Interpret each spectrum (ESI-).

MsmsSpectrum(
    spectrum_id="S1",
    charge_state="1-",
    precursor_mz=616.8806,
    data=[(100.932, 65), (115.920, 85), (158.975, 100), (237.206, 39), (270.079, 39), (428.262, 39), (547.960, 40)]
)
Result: Reads as inorganic or metal-containing ion. (p = 0.65). It comes off at 350 s. Energy setting: 30.

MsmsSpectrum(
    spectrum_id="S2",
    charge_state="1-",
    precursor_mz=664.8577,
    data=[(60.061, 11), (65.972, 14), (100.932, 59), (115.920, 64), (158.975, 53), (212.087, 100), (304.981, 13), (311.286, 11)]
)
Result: Reads as inorganic or metal-containing ion. (p = 0.80). It comes off at 367 s. Energy setting: 30.

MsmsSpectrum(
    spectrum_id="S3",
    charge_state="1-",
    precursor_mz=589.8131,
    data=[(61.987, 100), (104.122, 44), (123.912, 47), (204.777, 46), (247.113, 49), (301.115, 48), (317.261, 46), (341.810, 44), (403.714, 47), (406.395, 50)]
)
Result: Reads as inorganic or metal-containing ion. (p = 0.65). It comes off at 365 s. Energy setting: 30.

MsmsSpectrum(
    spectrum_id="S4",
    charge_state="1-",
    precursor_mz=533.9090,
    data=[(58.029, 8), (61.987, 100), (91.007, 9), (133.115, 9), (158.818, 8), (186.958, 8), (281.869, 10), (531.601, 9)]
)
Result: Reads as inorganic or metal-containing ion. (p = 0.65). It comes off at 373 s. Energy setting: 30.

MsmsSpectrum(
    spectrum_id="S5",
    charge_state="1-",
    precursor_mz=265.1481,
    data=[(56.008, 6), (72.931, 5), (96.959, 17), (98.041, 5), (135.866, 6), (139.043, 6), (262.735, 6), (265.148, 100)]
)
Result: Ion formula probably C12H25O4S-. It comes off at 362 s. Energy setting: 30.

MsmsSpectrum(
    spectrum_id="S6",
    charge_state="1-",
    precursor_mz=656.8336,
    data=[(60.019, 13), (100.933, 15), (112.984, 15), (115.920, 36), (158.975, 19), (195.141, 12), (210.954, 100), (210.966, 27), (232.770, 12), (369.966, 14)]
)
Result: Reads as inorganic or metal-containing ion. (p = 0.65). It comes off at 371 s. Energy setting: 30.

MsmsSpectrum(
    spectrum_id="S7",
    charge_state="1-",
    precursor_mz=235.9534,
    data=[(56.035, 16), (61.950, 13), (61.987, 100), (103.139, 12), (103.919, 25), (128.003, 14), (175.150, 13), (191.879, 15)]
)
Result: Reads as inorganic or metal-containing ion. (p = 0.65) The spectrum may be mixed. It comes off at 361 s. Energy setting: 30.

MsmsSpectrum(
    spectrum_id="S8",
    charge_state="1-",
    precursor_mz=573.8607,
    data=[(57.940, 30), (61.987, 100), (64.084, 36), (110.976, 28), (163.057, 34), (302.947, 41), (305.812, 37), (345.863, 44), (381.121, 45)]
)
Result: Reads as inorganic or metal-containing ion. (p = 0.65). It comes off at 377 s. Energy setting: 30.

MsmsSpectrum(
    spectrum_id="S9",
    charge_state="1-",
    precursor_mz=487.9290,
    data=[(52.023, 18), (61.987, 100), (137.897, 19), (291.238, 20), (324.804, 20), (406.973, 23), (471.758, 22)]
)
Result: Reads as inorganic or metal-containing ion. (p = 0.65). It comes off at 363 s. Energy setting: 30.

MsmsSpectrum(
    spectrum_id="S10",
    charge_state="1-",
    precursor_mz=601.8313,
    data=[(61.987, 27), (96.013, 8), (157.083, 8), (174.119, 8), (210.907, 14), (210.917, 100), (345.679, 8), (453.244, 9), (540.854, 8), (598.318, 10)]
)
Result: Reads as inorganic or metal-containing ion. (p = 0.65). It comes off at 364 s. Energy setting: 30.

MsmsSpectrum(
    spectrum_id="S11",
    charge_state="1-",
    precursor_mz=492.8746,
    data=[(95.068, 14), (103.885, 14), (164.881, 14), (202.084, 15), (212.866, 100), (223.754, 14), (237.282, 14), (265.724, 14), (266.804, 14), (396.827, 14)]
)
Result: Reads as inorganic or metal-containing ion. (p = 0.65). It comes off at 350 s. Energy setting: 30.

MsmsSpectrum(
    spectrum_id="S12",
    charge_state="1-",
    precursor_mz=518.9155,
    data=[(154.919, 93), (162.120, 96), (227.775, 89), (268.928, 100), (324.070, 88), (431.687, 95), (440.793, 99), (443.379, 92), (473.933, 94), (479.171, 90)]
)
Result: Reads as inorganic or metal-containing ion. (p = 0.65). It comes off at 379 s. Energy setting: 30.

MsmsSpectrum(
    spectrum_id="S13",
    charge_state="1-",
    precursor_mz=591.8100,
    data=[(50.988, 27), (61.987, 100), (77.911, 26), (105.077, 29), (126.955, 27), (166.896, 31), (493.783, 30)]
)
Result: Reads as inorganic or metal-containing ion. (p = 0.65). It comes off at 360 s. Energy setting: 30.

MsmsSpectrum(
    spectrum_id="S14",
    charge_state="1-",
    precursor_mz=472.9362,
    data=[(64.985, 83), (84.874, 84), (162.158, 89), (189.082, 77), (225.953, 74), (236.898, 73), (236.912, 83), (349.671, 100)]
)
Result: Reads as inorganic or metal-containing ion. (p = 0.65). It comes off at 356 s. Energy setting: 30.

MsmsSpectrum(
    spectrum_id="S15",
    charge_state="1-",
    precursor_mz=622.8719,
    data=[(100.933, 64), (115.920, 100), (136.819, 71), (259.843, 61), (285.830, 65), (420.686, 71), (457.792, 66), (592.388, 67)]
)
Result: Reads as inorganic or metal-containing ion. (p = 0.65). It comes off at 366 s. Energy setting: 30.

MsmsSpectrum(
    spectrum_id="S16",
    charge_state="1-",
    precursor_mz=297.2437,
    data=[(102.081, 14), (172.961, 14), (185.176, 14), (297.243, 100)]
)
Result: Ion formula probably C18H33O3-. The spectrum may be mixed. It comes off at 352 s. Energy setting: 30.

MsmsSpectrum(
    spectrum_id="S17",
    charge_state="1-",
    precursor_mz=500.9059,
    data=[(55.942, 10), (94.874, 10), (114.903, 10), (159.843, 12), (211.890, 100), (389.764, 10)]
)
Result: Reads as inorganic or metal-containing ion. (p = 0.65). It comes off at 370 s. Energy setting: 30.

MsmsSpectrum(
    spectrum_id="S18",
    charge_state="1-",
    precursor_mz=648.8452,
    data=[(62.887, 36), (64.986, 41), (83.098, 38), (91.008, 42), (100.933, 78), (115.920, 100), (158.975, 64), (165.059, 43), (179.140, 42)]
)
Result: Reads as inorganic or metal-containing ion. (p = 0.65). It comes off at 368 s. Energy setting: 30.

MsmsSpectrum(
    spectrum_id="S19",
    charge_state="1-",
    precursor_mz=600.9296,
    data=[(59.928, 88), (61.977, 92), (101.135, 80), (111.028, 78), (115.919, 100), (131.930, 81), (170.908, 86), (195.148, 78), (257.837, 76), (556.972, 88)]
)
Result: Reads as inorganic or metal-containing ion. (p = 0.65). It comes off at 371 s. Energy setting: 30.

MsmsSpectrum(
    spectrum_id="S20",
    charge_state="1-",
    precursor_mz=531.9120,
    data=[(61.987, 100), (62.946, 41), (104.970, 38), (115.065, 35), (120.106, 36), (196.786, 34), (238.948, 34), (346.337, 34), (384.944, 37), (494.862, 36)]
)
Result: Reads as inorganic or metal-containing ion. (p = 0.65). It comes off at 357 s. Energy setting: 30.

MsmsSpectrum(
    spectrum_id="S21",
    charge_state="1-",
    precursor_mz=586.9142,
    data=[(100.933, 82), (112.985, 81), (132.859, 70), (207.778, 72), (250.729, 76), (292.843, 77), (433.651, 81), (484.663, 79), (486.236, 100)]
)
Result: Reads as inorganic or metal-containing ion. (p = 0.65). It comes off at 355 s. Energy setting: 30.

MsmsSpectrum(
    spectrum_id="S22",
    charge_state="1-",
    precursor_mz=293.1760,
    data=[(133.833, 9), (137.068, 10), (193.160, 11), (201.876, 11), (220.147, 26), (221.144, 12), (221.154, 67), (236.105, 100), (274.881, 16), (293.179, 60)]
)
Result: Tentative formulas, best first: C17H25O4- (score 0.83, explains 53%). If C17H25O4-: main product ions: 221.154 C14H21O2-, 193.160 C13H21O-. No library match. It comes off at 378 s. Energy setting: 30.

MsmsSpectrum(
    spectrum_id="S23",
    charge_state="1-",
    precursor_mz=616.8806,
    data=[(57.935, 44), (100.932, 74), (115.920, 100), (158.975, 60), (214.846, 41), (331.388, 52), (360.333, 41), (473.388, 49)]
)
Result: Reads as inorganic or metal-containing ion. (p = 0.65). It comes off at 381 s. Energy setting: 30.

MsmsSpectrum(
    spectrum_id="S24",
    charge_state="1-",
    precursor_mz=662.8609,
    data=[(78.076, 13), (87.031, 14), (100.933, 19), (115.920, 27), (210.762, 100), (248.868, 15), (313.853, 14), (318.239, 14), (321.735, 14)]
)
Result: Reads as inorganic or metal-containing ion. (p = 0.65). It comes off at 381 s. Energy setting: 30.

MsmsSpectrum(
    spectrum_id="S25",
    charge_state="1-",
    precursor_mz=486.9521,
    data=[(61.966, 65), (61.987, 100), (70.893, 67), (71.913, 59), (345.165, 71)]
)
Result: Reads as inorganic or metal-containing ion. (p = 0.65). It comes off at 370 s. Energy setting: 30.

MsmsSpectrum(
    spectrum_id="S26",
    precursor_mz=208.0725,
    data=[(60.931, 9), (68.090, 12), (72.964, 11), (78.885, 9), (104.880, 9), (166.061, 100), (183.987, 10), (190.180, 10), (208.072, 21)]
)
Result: Neutral losses: C2H2O to 166.061. Tentative formulas, best first: C9H10N3O3- (score 0.36, explains 31%). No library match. It comes off at 358 s. Energy setting: 30.

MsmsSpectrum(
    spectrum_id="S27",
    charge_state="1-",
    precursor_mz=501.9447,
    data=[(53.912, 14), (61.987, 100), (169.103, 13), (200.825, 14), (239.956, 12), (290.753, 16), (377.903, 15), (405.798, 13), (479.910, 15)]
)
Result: Reads as inorganic or metal-containing ion. (p = 0.65). It comes off at 380 s. Energy setting: 30.

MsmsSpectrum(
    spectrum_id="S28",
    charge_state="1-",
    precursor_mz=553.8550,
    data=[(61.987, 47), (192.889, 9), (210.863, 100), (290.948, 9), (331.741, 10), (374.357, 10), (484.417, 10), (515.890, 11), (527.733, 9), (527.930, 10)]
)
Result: Reads as inorganic or metal-containing ion. (p = 0.65). It comes off at 363 s. Energy setting: 30.

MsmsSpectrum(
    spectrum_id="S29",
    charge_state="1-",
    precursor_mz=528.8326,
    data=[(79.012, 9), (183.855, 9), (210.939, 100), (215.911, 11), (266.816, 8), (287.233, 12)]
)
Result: Reads as inorganic or metal-containing ion. (p = 0.65). It comes off at 376 s. Energy setting: 30.

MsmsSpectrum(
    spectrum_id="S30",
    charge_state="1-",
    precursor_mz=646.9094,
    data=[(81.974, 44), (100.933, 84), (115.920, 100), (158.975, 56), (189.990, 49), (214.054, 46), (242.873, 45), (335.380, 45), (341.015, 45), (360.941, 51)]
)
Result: Reads as inorganic or metal-containing ion. (p = 0.65). It comes off at 376 s. Energy setting: 30.

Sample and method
Acquired on: Thermo Q Exactive HF-X Orbitrap
Sample metadata: method: reversed phase C30, polarity switching; run type: pooled QC; sample source: Plasma VLDL Fraction; chromatography: Reversed phase; Thermo Accucore C30 (150 x 2.1 mm, 2.6 µm); material: Blood (plasma)
Data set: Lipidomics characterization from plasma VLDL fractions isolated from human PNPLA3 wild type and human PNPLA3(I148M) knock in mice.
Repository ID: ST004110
